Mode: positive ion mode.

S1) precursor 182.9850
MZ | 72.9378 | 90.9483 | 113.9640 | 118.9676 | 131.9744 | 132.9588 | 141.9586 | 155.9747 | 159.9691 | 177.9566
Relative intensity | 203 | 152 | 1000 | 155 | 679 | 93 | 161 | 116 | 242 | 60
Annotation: Reads as inorganic or metal-containing ion. It comes off at 15.9 min.

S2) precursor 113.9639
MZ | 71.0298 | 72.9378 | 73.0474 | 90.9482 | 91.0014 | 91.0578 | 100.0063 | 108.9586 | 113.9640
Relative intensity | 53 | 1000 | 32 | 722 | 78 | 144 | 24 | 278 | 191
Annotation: Reads as iron adduct ion (FeC2H4NO+). It comes off at 15.6 min.

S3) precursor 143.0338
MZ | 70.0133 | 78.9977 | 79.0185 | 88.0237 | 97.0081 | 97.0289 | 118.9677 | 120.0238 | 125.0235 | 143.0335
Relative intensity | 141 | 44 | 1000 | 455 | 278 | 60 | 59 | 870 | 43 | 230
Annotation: Ion C6H7O4+, likely [M+H]+ of C6H6O4; structure open. Much of the strong signal is not assigned to this ion. It comes off at 15.8 min.

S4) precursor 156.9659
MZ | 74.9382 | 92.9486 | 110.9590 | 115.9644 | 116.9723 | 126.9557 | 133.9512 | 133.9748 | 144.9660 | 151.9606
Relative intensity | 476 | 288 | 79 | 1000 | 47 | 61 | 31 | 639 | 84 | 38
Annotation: Reads as inorganic or metal-containing ion. It comes off at 15.8 min.

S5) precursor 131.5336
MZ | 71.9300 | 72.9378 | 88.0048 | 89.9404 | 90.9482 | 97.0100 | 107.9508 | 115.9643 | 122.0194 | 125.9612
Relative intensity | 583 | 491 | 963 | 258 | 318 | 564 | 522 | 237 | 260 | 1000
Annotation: Reads as inorganic or metal-containing ion. It comes off at 15.9 min.

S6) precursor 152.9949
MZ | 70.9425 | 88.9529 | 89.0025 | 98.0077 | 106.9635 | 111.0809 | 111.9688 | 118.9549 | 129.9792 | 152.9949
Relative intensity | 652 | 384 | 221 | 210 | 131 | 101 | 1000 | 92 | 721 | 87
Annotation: Reads as inorganic or metal-containing ion. It comes off at 15.9 min.

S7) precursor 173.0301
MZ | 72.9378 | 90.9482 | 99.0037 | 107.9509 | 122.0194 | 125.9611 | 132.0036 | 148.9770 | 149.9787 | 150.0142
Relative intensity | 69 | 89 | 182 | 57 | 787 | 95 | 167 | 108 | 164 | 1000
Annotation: Reads as inorganic or metal-containing ion. This scan alone may not settle the call. It comes off at 15.7 min.

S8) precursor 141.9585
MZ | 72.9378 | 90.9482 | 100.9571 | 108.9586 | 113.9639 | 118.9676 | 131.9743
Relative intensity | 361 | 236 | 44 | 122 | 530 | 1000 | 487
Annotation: Reads as chromium adduct ion (CrC2H4NO3+). It comes off at 15.6 min.

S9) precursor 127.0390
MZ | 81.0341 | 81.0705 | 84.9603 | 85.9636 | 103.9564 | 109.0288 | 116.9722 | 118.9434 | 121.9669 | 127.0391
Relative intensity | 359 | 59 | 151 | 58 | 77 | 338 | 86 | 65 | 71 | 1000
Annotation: The ion is C6H7O3+. This scan alone may not settle the call. It comes off at 15.6 min.
Assigned peaks: 81.0341 C5H5O+ (loss of CH2O2); 109.0288 C6H5O2+ (loss of H2O); 127.0391 precursor

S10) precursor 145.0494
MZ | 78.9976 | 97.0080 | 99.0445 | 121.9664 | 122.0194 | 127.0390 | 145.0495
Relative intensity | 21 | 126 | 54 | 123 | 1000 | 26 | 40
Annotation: The ion is C6H9O4+. Much of the strong signal is not assigned to this ion. It comes off at 15.7 min.

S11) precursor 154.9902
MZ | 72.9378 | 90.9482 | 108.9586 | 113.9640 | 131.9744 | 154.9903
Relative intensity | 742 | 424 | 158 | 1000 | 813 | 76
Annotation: Reads as inorganic or metal-containing ion. It comes off at 15.9 min.

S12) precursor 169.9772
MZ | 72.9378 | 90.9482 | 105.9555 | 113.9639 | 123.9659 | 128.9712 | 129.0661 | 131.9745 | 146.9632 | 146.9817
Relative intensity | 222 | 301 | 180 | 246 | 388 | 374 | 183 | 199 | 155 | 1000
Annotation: Reads as inorganic or metal-containing ion. It comes off at 15.8 min.

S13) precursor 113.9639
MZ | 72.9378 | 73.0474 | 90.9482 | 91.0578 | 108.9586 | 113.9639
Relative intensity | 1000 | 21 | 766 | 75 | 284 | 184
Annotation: Reads as iron adduct ion (FeC2H4NO+). It comes off at 16.0 min.

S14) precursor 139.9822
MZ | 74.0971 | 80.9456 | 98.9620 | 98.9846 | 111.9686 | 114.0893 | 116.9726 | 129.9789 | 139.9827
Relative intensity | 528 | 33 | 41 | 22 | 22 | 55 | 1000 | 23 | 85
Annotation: Reads as inorganic or metal-containing ion. It comes off at 15.9 min.

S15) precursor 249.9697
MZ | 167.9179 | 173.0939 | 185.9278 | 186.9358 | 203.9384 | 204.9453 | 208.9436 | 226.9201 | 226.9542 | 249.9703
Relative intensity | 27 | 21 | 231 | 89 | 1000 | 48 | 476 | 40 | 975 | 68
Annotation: Reads as inorganic or metal-containing ion. It comes off at 15.8 min.

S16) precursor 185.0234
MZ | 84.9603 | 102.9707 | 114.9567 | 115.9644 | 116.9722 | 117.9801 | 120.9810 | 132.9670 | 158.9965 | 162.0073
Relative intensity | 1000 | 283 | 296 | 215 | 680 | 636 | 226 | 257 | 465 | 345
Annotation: Reads as inorganic or metal-containing ion. It comes off at 15.9 min.

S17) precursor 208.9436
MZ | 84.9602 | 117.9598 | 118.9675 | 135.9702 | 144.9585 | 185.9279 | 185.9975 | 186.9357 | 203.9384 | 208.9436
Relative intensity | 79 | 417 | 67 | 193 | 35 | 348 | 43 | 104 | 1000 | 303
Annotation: Reads as inorganic or metal-containing ion. It comes off at 15.8 min.

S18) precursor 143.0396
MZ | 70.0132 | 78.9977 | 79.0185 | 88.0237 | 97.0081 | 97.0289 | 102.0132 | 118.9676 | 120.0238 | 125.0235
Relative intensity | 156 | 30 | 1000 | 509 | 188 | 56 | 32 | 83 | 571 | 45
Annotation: Formula: undetermined. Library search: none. It comes off at 15.7 min.

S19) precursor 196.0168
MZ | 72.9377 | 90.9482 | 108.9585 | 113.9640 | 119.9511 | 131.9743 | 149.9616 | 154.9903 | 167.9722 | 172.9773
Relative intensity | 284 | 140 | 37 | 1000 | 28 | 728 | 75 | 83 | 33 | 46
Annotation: Reads as inorganic or metal-containing ion. It comes off at 15.7 min.

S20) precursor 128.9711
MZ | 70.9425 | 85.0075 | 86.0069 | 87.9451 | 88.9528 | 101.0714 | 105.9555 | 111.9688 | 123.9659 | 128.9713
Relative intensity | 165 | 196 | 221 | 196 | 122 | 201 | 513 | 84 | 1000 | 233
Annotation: Formula: undetermined. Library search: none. It comes off at 15.8 min.

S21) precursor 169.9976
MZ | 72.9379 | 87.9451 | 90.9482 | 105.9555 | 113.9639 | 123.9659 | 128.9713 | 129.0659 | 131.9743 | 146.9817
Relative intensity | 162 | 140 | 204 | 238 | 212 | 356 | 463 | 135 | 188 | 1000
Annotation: Reads as inorganic or metal-containing ion. It comes off at 15.8 min.

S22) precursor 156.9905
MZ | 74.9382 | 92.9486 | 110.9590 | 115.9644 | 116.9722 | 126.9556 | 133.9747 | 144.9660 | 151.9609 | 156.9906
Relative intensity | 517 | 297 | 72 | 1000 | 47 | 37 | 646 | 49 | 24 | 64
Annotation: Reads as inorganic or metal-containing ion. It comes off at 15.7 min.

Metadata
Organism listed for the study: Streptomyces
MS platform: Q Exactive
Data set: Comparative genomics metabolomics analysis of Streptomyces species
Tags: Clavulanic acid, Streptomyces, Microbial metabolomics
